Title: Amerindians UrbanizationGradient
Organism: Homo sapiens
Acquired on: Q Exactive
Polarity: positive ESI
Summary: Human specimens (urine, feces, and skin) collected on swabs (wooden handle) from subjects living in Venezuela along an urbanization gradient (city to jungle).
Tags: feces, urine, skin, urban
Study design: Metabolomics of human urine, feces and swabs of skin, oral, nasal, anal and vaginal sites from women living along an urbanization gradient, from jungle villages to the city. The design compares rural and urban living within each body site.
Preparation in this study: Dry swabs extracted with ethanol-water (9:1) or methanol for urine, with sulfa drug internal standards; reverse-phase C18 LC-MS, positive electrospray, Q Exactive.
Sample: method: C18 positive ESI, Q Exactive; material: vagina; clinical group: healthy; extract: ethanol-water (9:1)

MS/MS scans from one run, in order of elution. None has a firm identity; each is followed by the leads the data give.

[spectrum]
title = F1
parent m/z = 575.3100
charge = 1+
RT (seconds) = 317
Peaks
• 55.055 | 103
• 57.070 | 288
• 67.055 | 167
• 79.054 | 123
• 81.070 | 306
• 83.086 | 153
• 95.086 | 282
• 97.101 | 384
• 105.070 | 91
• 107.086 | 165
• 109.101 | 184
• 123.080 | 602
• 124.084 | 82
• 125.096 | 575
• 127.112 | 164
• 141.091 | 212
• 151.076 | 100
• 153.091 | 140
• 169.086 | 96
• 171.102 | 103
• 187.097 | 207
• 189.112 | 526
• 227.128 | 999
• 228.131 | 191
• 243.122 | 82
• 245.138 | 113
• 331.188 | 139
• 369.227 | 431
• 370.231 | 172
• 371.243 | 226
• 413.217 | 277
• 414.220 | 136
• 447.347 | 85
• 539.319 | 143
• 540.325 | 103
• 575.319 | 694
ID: Small ions: 109.101 C8H13+, 107.086 C8H11+, 105.070 C8H9+, 97.101 C7H13+, 95.086 C7H11+, 83.086 C6H11+, 81.070 C6H9+, 79.054 C6H7+, 67.055 C5H7+, 57.070 C4H9+, 55.055 C4H7+.

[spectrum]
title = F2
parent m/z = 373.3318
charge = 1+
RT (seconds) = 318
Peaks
• 55.055 | 217 "C4H7+"
• 57.070 | 324 "C4H9+"
• 67.055 | 179 "C5H7+"
• 69.070 | 711 "C5H9+"
• 71.086 | 203 "C5H11+"
• 81.070 | 453 "C6H9+"
• 83.086 | 770 "C6H11+"
• 85.101 | 117 "C6H13+"
• 93.070 | 136 "C7H9+"
• 95.086 | 479 "C7H11+"
• 97.101 | 999 "C7H13+"
• 105.070 | 78 "C8H9+"
• 107.085 | 151 "C8H11+"
• 109.101 | 326 "C8H13+"
• 111.081 | 74 "C7H11O+"
• 111.117 | 523 "C8H15+"
• 119.086 | 126 "C9H11+"
• 121.101 | 230
• 123.117 | 175 "C9H15+"
• 125.096 | 78
• 125.133 | 229 "C9H17+"
• 133.101 | 163
• 135.117 | 203 "C10H15+"
• 137.132 | 89 "C10H17+"
• 139.112 | 88 "C9H15O+"
• 147.117 | 137 "C11H15+"
• 149.133 | 136 "C11H17+"
• 151.112 | 73 "C10H15O+"
• 161.133 | 148 "C12H17+"
• 163.148 | 81 "C12H19+"
• 165.127 | 89 "C11H17O+"
• 175.148 | 110 "C13H19+"
• 179.143 | 96 "C12H19O+"
• 189.164 | 80 "C14H21+"
• 301.288 | 152 "C22H37+ (loss of H8O4)"
• 319.299 | 278 "C22H39O+ (loss of 3 H2O)"
ID: [M+H]+ of C22H44O4; a weak lead is 11,14-dihydroxydocosanoic acid, CCCCCCCCC(O)CCC(O)CCCCCCCCCC(=O)O or something close to it. Class: Fatty Acyls. Estimated probability 0.51.

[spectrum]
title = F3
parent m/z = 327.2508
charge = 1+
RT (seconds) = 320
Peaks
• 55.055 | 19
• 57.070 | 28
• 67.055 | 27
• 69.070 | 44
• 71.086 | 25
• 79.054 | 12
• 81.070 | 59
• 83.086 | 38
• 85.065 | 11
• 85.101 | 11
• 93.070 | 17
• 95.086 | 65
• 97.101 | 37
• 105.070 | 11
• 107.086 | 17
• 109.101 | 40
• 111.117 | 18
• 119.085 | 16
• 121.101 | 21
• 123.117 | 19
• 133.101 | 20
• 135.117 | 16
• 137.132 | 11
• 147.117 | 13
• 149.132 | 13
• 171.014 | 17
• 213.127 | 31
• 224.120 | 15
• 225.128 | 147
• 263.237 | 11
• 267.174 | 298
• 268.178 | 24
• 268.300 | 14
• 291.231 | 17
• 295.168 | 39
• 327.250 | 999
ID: Small ions: 135.117 C10H15+, 123.117 C9H15+, 119.085 C9H11+, 111.117 C8H15+, 109.101 C8H13+, 107.086 C8H11+, 97.101 C7H13+, 95.086 C7H11+, 93.070 C7H9+, 83.086 C6H11+, 81.070 C6H9+, 71.086 C5H11+, 69.070 C5H9+, 67.055 C5H7+, 57.070 C4H9+, 55.055 C4H7+.
